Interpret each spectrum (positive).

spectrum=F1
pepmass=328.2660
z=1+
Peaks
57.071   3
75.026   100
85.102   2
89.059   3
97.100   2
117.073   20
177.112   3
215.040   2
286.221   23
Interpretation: Ranked ion formulas (unconfirmed): C19H38NOS+, score 0.34. Retention time: 162 s.

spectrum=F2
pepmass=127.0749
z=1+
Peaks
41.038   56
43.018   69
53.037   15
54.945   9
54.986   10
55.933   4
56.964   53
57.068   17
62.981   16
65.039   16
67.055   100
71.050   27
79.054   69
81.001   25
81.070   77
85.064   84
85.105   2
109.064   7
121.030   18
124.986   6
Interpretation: C7H11O2+; most likely C7H10O2 as [M+H]+. No structure assigned. Retention time: 164 s.
Fragment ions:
41.038: C3H5+ (C4H6O2 lost)
43.018: C2H3O+ (C5H8O lost)
65.039: C5H5+ (C2H6O2 lost)
67.055: C5H7+ (C2H4O2 lost)
71.050: C4H7O+ (C3H4O lost)
79.054: C6H7+ (CH4O2 lost)
81.070: C6H9+ (CH2O2 lost)
85.064: C5H9O+ (C2H2O lost)
109.064: C7H9O+ (H2O lost)

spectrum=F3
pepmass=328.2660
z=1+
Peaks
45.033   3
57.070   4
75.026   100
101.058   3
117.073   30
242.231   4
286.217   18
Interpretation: Ranked ion formulas (unconfirmed): C19H38NOS+, score 0.30. Retention time: 163 s.

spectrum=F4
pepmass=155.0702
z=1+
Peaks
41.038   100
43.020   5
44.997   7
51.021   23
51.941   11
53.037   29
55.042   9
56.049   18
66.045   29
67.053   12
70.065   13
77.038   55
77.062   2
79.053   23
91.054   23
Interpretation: Precursor loses CH2O2 + H2O to 91.054. By mass alone: 91.054 C7H7+, 77.038 C6H5+, 41.038 C3H5+. Possible markers: 91.054 (benzyl or tropylium). Retention time: 166 s.

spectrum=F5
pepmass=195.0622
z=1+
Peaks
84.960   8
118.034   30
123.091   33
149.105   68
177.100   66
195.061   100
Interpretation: Ion formula C8H12NaO4+; adduct and structure open. This ion alone may not settle the call. Retention time: 164 s.

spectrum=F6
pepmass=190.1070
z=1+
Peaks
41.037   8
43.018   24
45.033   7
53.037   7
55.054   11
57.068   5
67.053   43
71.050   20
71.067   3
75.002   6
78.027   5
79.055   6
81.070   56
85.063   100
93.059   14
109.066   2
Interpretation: Ion formula C8H16NO4+; adduct and structure open. This scan alone may not settle the call. Retention time: 163 s.

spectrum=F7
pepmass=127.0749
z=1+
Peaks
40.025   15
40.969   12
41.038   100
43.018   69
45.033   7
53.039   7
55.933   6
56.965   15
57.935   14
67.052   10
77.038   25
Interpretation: C7H11O2+; most likely C7H10O2 as [M+H]+. No structure assigned. Retention time: 165 s.
Fragment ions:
41.038: C3H5+ (C4H6O2 lost)
43.018: C2H3O+ (C5H8O lost)
45.033: C2H5O+ (C5H6O lost)
53.039: C4H5+ (C3H6O2 lost)
77.038: C6H5+ (CH6O2 lost)

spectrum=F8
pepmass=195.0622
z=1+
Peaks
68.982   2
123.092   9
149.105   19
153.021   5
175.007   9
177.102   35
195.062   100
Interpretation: Ion formula C8H12NaO4+; adduct and structure open. This ion alone may not settle the call. Retention time: 165 s.

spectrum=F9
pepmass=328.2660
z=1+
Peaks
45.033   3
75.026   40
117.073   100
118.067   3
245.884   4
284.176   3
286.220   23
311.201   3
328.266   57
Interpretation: Ranked ion formulas (unconfirmed): C19H38NOS+, score 0.53. The first would be C19H37NOS as [M+H]+. Assuming C19H38NOS+: fragment formulas: 286.220 C16H32NOS+, 117.073 C6H13S+, 75.026 C3H7S+. Precursor loses C3H6 to 286.220. Retention time: 161 s.

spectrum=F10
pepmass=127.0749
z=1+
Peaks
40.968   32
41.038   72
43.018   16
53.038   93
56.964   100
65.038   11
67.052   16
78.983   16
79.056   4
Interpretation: Ion formula C7H11O2+; adduct and structure open. Retention time: 164 s.
Fragment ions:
41.038: C3H5+ (C4H6O2 lost)
43.018: C2H3O+ (C5H8O lost)
53.038: C4H5+ (C3H6O2 lost)
65.038: C5H5+ (C2H6O2 lost)
Structure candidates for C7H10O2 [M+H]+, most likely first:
0.09 C=CC1(C)CCC(=O)O1
0.03 CCC=C1CCC(=O)O1 (in silico)
0.88 something else

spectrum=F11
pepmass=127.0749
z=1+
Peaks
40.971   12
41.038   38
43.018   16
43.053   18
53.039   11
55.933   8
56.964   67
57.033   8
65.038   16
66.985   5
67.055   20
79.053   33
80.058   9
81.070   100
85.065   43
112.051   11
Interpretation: C7H11O2+; most likely C7H10O2 as [M+H]+. No structure assigned. Retention time: 165 s.
Fragment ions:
41.038: C3H5+ (C4H6O2 lost)
43.018: C2H3O+ (C5H8O lost)
43.053: C3H7+ (C4H4O2 lost)
53.039: C4H5+ (C3H6O2 lost)
57.033: C3H5O+ (C4H6O lost)
65.038: C5H5+ (C2H6O2 lost)
67.055: C5H7+ (C2H4O2 lost)
79.053: C6H7+ (CH4O2 lost)
81.070: C6H9+ (CH2O2 lost)
85.065: C5H9O+ (C2H2O lost)

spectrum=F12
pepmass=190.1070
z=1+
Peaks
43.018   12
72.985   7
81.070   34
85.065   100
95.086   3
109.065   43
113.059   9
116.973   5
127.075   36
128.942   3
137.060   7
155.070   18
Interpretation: C8H16NO4+; most likely C8H12O4 as [M+NH4]+. No structure assigned. Retention time: 163 s.
Fragment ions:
43.018: C2H3O+ (C6H13NO3 lost)
81.070: C6H9+ (C2H7NO4 lost)
85.065: C5H9O+ (C3H7NO3 lost)
109.065: C7H9O+ (CH7NO3 lost)
113.059: C6H9O2+ (C2H7NO2 lost)
127.075: C7H11O2+ (CH5NO2 lost)
137.060: C8H9O2+ (2 H2O + NH3 lost)
155.070: C8H11O3+ (H2O + NH3 lost)
Structure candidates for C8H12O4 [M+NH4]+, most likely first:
0.09 CC1(CCC(=O)O)CCC(=O)O1 (in silico)
0.04 CC1(C)OC(=O)CC1CC(=O)O
0.03 3-Isopropenylpentanedioic acid, C=C(C)C(CC(=O)O)CC(=O)O
0.84 something else

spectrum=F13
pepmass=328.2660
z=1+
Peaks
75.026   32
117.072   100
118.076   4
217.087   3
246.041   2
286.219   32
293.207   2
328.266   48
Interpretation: Ranked ion formulas (unconfirmed): C19H38NOS+, score 0.24. Precursor loses C3H6 to 286.219. Retention time: 163 s.

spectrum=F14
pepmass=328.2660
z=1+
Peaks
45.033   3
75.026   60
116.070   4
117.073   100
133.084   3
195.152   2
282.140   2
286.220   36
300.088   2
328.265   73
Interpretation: Ranked ion formulas (unconfirmed): C19H38NOS+, score 0.33. Precursor loses C3H6 to 286.220. Retention time: 166 s.

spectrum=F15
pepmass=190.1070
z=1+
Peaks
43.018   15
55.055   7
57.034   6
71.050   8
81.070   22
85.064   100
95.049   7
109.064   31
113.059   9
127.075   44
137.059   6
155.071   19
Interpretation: C8H16NO4+; most likely C8H12O4 as [M+NH4]+. No structure assigned. Retention time: 161 s.
Fragment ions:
43.018: C2H3O+ (C6H13NO3 lost)
55.055: C4H7+ (C4H9NO4 lost)
57.034: C3H5O+ (C5H11NO3 lost)
71.050: C4H7O+ (C4H9NO3 lost)
81.070: C6H9+ (C2H7NO4 lost)
85.064: C5H9O+ (C3H7NO3 lost)
95.049: C6H7O+ (C2H9NO3 lost)
109.064: C7H9O+ (CH7NO3 lost)
113.059: C6H9O2+ (C2H7NO2 lost)
127.075: C7H11O2+ (CH5NO2 lost)
137.059: C8H9O2+ (2 H2O + NH3 lost)
155.071: C8H11O3+ (H2O + NH3 lost)
Structure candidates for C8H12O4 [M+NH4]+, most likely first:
0.09 CC1(CCC(=O)O)CCC(=O)O1 (in silico)
0.04 CC1(C)OC(=O)CC1CC(=O)O
0.03 3-Isopropenylpentanedioic acid, C=C(C)C(CC(=O)O)CC(=O)O
0.84 something else

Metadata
Source: Penicillium atrosanguineum
MS platform: 6545 Q-TOF LC/MS
Preparation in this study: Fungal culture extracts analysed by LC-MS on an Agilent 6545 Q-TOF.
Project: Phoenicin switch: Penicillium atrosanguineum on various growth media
